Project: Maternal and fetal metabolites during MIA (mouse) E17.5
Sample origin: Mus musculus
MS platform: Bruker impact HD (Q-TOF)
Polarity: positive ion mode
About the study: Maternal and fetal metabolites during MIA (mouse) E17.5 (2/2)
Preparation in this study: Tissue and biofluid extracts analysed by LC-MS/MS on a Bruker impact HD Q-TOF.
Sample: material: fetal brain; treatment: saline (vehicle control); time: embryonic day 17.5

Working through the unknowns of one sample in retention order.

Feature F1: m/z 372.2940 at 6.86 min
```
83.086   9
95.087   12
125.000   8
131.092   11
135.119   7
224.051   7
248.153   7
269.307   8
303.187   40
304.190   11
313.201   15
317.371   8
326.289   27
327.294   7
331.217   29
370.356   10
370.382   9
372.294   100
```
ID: Best ion formula, uncertain: C21H42NO2S+. This scan alone may not settle the call.

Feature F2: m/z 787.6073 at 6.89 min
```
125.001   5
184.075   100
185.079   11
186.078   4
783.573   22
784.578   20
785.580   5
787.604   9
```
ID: Best ion formula, uncertain: C44H85NO8P+. Likely class: Glycerophospholipids. The selected precursor is its M+1 isotope peak. (p = 0.89)

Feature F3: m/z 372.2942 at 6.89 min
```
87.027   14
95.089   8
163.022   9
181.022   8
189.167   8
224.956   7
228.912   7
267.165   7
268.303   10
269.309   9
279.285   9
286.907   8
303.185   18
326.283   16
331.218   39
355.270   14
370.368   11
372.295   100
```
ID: Best ion formula, uncertain: C21H42NO2S+. This scan alone may not settle the call.

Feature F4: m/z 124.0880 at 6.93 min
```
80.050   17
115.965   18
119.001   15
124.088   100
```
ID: Best ion formula, uncertain: C6H10N3+. This scan alone may not settle the call.

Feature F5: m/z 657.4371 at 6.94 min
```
163.114   56 "C11H15O+"
219.177   17 "C15H23O+"
259.172   32 "C17H23O2+"
260.174   12
267.124   75 "C14H19O5+"
323.187   96 "C18H27O5+"
324.188   12
415.178   24 "C23H27O7+"
433.185   17 "C23H29O8+"
434.187   7
471.236   15
489.250   56 "C27H37O8+"
490.247   12
527.301   28 "C31H43O7+"
528.297   11
545.311   100 "C31H45O8+"
546.313   41
601.375   10 "C35H53O8+"
```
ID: Tentatively CC(C)(C)c1cc(CCC(=O)OCC(CO)(CO)COC(=O)CCc2cc(C(C)(C)C)c(O)c(C(C)(C)C)c2)cc(C(C)(C)C)c1O or a related isomer (C39H60O8, [M+H]+). Likely class: Benzene and substituted derivatives. (p = 0.52).
Ranked candidates for C39H60O8 [M+H]+: 35% CC(C)(C)c1cc(CCC(=O)OCC(CO)(CO)COC(=O)CCc2cc(C(C)(C)C)c(O)c(C(C)(C)C)c2)cc(C(C)(C)C)c1O; 4% CC(C)(C)c1cc(CCC(=O)OCC(C)(COC(=O)CCc2cc(C(C)(C)C)c(O)c(C(C)(C)C)c2)C(O)O)cc(C(C)(C)C)c1O; 61% other

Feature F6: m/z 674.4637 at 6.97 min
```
149.065   13
163.113   44 "C11H15O+"
219.175   37 "C15H23O+"
220.178   14
267.121   52
268.126   18
323.189   100 "C18H27O5+"
324.194   31
415.178   35
433.187   15 "C23H29O8+"
434.189   15
471.242   26
527.305   19
545.313   36 "C31H45O8+"
546.314   19 "C30H44NO8+"
601.378   16 "C35H53O8+"
657.432   20
674.472   16 "precursor"
```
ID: Likely formula C39H60O8 ([M+NH4]+, ion C39H64NO8+). Likely class: Benzene and substituted derivatives. (p = 0.83).
Ranked candidates for C39H60O8 [M+NH4]+: 49% CC(C)(C)c1cc(CCC(=O)OCC(CO)(CO)COC(=O)CCc2cc(C(C)(C)C)c(O)c(C(C)(C)C)c2)cc(C(C)(C)C)c1O; 51% other

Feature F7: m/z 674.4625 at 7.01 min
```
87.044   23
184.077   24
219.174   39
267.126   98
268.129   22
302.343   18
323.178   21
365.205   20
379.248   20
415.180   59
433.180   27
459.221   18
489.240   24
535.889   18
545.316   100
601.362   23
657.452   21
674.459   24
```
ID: Best ion formula, uncertain: C39H64NO8+. This scan alone may not settle the call.

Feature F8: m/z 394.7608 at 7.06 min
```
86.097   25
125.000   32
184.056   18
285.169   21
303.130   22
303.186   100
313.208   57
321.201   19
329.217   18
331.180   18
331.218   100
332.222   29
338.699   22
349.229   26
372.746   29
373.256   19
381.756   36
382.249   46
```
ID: Mass differences fit C4H8 to 338.699. Small ions: 86.097 C5H12N+. No confident formula. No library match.

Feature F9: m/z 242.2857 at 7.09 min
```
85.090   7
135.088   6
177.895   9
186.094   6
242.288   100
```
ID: Best ion formula, uncertain: C16H36N+.

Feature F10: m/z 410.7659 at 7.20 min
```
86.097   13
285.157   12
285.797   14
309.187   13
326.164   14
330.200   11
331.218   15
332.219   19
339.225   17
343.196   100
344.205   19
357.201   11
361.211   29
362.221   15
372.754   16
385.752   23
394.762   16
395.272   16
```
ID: Small ions: 86.097 C5H12N+. No confident formula. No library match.

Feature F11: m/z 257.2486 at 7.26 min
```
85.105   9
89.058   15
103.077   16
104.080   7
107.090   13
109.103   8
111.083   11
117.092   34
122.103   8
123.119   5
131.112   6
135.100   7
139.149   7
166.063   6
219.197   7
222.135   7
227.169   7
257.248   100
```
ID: Likely formula C16H32O2 ([M+H]+, ion C16H33O2+).

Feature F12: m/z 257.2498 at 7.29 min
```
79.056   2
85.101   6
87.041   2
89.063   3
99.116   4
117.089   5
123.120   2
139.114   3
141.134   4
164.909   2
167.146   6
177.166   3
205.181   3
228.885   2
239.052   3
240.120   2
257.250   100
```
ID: Best ion formula, uncertain: C16H33O2+. This scan alone may not settle the call.

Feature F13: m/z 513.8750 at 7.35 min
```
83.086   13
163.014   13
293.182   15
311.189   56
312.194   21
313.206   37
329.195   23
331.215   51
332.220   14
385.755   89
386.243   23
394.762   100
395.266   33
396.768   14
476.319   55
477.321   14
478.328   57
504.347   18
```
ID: Small ions: 83.086 C6H11+. No confident formula. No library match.

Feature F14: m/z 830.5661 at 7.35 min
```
146.983   26 "C2H5NaO4P+"
184.074   29
265.257   5 "C18H33O+"
305.974   7
478.328   5
489.234   5
504.349   5
549.496   5
647.507   23
648.511   18
649.508   12
650.535   5
771.267   6
771.385   5
771.484   21
772.507   12
773.491   8
830.570   100 "precursor"
```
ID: Best ion formula, uncertain: C46H82NNaO8P+. This scan alone may not settle the call. (p = 0.72)

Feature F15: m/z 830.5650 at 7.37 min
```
125.002   9
146.983   12 "C2H5NaO4P+"
155.153   5
184.075   49
305.980   9
479.348   9
550.585   5
627.538   6
647.500   36
648.504   16
649.415   5
771.490   26
772.497   12 "C42H72NNaO8P+"
773.518   5 "C43H75NaO8P+"
808.954   5
827.557   8
828.557   9
830.565   100 "precursor"
```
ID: Best ion formula, uncertain: C46H82NNaO8P+. Likely class: Glycerophospholipids. (p = 0.58)

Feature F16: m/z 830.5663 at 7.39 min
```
146.981   41
184.073   67
284.000   15
305.984   11
307.978   12
331.221   11
504.337   14
526.285   14
577.265   17
626.525   18 "C35H74NNaO4P+"
647.505   78
648.521   27
649.521   36
754.557   11
771.490   55
772.495   25
773.510   12 "C43H75NaO8P+"
830.567   100 "precursor"
```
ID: Likely formula C46H82NO8P ([M+Na]+, ion C46H82NNaO8P+). (p = 0.74)

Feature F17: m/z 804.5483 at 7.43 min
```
125.000   5 "C2H6O4P+"
146.981   4
184.075   100 "C5H15NO4P+"
185.079   5
621.489   7
804.553   16 "precursor"
```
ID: Probably PC 38:7, C46H78NO8P, as [M+H]+. This scan alone may not settle the call. (p = 0.81)

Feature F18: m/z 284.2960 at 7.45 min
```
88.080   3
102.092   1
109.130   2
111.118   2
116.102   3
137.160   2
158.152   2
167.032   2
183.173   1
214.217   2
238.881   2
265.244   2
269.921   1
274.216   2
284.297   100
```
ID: Likely formula C18H37NO ([M+H]+, ion C18H38NO+).

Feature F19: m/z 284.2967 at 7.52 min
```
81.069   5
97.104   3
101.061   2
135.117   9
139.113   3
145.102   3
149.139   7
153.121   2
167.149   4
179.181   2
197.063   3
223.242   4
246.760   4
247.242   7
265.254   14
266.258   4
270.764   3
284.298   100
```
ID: Best ion formula, uncertain: C18H38NO+.

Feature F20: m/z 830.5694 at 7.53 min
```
86.097   9 "C5H12N+"
146.983   24 "C2H5NaO4P+"
166.795   3
184.074   11
223.114   3 "C16H15O+"
305.987   4
489.239   3 "C25H39NaO6P+"
504.347   5
645.488   4
647.508   18
648.512   13
649.514   7
771.491   15
772.502   10
827.441   3
828.519   3
828.568   3
830.570   100 "precursor"
```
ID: Probably PC O-38:6;O, C46H82NO8P, as [M+Na]+. (p = 0.74)

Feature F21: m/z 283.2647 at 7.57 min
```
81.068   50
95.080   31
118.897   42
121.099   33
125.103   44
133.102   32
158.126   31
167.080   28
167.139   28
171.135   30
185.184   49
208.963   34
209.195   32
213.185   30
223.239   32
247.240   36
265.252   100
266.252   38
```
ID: Best ion formula, uncertain: C18H35O2+. Some main peaks are unassigned, so the spectrum may be mixed.

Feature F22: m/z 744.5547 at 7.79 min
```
146.979   20
164.012   9 "C4H7NO4P+"
184.076   100 "C12H10NO+"
265.257   12
577.533   9 "C34H74O4P+"
603.534   34
604.455   9
604.545   19 "C35H75NO4P+"
605.560   18
606.558   19
695.460   18
728.541   10
732.554   36
733.563   26
741.508   13
742.479   8
742.533   15
744.550   35 "precursor"
```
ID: Best ion formula, uncertain: C41H79NO8P+. Likely class: Glycerophospholipids. (p = 0.79)

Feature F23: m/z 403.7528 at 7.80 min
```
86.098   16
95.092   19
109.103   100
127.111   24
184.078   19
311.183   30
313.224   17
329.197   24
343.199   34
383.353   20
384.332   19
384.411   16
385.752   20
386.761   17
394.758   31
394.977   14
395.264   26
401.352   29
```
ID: Small ions: 109.103 C8H13+, 86.098 C5H12N+. No confident formula. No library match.

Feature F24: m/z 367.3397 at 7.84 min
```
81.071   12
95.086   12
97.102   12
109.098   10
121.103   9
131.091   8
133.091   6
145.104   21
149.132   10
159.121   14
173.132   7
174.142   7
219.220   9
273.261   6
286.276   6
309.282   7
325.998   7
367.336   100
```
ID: The ion is C27H43+. This scan alone may not settle the call.

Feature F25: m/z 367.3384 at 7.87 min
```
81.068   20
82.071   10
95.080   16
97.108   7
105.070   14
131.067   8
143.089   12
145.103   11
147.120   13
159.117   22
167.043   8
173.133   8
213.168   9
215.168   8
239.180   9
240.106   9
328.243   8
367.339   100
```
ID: The ion is C27H43+. This scan alone may not settle the call.
